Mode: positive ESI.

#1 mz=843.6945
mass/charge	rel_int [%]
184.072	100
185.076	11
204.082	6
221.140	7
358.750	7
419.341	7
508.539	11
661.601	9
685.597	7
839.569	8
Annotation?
Likely the lipid PC O-40:3 (C48H92NO7P, [M+NH4]+). (p = 0.74). tR 571 s.

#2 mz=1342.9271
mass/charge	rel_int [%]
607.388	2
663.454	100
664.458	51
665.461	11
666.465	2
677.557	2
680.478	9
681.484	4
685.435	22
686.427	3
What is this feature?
Best ion formula, uncertain: C84H130NO8P2+. This ion alone may not settle the call. Much of the strong signal is not assigned to this ion. tR 641 s.

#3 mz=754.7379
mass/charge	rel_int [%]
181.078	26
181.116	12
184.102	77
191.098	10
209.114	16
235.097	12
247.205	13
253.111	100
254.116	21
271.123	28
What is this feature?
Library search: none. No confident formula. tR 771 s.

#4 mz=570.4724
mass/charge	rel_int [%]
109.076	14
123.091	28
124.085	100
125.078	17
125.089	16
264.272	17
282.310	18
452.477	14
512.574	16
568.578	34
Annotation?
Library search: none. No confident formula. By mass alone: 123.091 C7H11N2+, 109.076 C6H9N2+. tR 711 s.

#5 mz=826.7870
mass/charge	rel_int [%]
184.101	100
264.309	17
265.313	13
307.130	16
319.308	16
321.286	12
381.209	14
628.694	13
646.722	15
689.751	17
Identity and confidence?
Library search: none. No confident formula. Losses from the precursor: C6H12O6 to 646.722. tR 772 s.

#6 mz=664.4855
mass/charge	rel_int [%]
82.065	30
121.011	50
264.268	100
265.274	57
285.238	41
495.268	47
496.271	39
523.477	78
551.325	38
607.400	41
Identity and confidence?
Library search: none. No confident formula. By mass alone: 82.065 C5H8N+. tR 594 s.

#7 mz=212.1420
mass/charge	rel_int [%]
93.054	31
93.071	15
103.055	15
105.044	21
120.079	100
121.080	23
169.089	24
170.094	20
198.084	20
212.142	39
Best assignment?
Best ion formula, uncertain: C15H18N+. The call may need more than this one scan. Much of the strong signal is not assigned to this ion. tR 452 s.

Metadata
Study organism: Pseudomonas aeruginosa group
MS platform: maXis
Setting: pH 7.5
Material: sputum culture in artificial CF medium
Dataset: WinCF pH Experiments
Keywords: cystic fibrosis
